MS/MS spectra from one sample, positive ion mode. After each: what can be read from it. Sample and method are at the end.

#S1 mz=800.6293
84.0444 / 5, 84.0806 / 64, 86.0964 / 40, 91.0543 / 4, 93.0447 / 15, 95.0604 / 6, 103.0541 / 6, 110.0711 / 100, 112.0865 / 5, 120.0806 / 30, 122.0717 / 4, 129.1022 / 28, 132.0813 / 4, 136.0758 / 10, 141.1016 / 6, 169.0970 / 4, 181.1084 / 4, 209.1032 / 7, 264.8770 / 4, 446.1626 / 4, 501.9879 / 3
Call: Small ions: 136.0758 C8H10NO+, 129.1022 C6H13N2O+, 120.0806 C8H10N+, 112.0865 C5H10N3+, 110.0711 C5H8N3+, 103.0541 C8H7+, 95.0604 C5H7N2+, 93.0447 C5H5N2+, 86.0964 C5H12N+, 84.0806 C5H10N+, 84.0444 C4H6NO+. The spectrum may be mixed. It comes off at 997 s. CE 50.

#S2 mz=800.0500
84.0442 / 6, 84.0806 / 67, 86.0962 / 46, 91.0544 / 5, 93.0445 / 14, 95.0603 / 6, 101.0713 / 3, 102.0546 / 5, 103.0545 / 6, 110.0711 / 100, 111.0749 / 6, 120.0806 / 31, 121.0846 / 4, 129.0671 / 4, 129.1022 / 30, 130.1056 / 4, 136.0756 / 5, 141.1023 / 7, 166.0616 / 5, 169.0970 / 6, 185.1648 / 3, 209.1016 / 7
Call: Small ions: 169.0970 C8H13N2O2+, 141.1023 C7H13N2O+, 136.0756 C8H10NO+, 129.1022 C6H13N2O+, 120.0806 C8H10N+, 110.0711 C5H8N3+, 103.0545 C8H7+, 95.0603 C5H7N2+, 93.0445 C5H5N2+, 91.0544 C7H7+, 86.0962 C5H12N+, 84.0806 C5H10N+, 84.0442 C4H6NO+. The spectrum may be mixed. It comes off at 997 s. CE 50.

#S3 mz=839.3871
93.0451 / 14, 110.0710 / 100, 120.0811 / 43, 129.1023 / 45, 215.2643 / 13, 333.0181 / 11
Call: Small ions: 129.1023 C6H13N2O+, 120.0811 C8H10N+, 110.0710 C5H8N3+, 93.0451 C5H5N2+. It comes off at 996 s. CE 50.

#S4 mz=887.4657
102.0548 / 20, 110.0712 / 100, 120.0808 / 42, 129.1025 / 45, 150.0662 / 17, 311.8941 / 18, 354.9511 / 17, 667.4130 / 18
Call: Small ions: 129.1025 C6H13N2O+, 120.0808 C8H10N+, 110.0712 C5H8N3+, 102.0548 C4H8NO2+. The spectrum may be mixed. It comes off at 996 s. CE 50.

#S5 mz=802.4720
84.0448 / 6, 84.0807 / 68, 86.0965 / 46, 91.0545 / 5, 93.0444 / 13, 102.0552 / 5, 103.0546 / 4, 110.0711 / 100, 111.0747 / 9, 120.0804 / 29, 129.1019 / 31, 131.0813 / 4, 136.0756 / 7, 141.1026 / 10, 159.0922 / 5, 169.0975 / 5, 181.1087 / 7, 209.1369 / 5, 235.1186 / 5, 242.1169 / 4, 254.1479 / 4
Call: Small ions: 136.0756 C8H10NO+, 129.1019 C6H13N2O+, 120.0804 C8H10N+, 110.0711 C5H8N3+, 102.0552 C4H8NO2+, 93.0444 C5H5N2+, 86.0965 C5H12N+, 84.0807 C5H10N+. It comes off at 996 s. CE 50.

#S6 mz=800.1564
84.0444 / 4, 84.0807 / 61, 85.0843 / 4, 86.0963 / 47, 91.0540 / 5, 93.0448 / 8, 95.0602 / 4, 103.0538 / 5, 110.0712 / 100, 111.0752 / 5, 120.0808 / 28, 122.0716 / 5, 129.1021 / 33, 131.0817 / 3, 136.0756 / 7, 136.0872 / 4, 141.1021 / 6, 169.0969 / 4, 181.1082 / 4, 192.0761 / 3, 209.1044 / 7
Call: Small ions: 141.1021 C7H13N2O+, 136.0756 C8H10NO+, 129.1021 C6H13N2O+, 120.0808 C8H10N+, 110.0712 C5H8N3+, 103.0538 C8H7+, 93.0448 C5H5N2+, 86.0963 C5H12N+, 84.0807 C5H10N+. The spectrum may be mixed. It comes off at 996 s. CE 50.

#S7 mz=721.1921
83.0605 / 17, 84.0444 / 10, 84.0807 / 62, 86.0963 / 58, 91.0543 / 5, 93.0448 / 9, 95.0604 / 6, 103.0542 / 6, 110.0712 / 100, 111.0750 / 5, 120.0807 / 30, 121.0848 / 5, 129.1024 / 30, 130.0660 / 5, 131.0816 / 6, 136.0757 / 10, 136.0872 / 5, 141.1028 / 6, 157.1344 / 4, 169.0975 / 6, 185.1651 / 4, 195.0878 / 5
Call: Small ions: 136.0757 C8H10NO+, 131.0816 C5H11N2O2+, 129.1024 C6H13N2O+, 120.0807 C8H10N+, 110.0712 C5H8N3+, 103.0542 C8H7+, 95.0604 C5H7N2+, 93.0448 C5H5N2+, 86.0963 C5H12N+, 84.0807 C5H10N+, 84.0444 C4H6NO+, 83.0605 C4H7N2+. The spectrum may be mixed. It comes off at 997 s. CE 50.

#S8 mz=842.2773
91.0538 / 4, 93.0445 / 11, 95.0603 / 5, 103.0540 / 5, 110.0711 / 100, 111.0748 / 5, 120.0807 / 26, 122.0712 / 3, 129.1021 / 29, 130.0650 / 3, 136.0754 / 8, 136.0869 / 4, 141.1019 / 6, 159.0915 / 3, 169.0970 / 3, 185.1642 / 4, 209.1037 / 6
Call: Reads as multiply charged ion. Another ion of the same compound would help confirm this. Estimated probability 0.90. The spectrum may be mixed. It comes off at 997 s. CE 50.

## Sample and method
Acquired on: Thermo Orbitrap Exploris 240
Run type: pooled QC
Sample: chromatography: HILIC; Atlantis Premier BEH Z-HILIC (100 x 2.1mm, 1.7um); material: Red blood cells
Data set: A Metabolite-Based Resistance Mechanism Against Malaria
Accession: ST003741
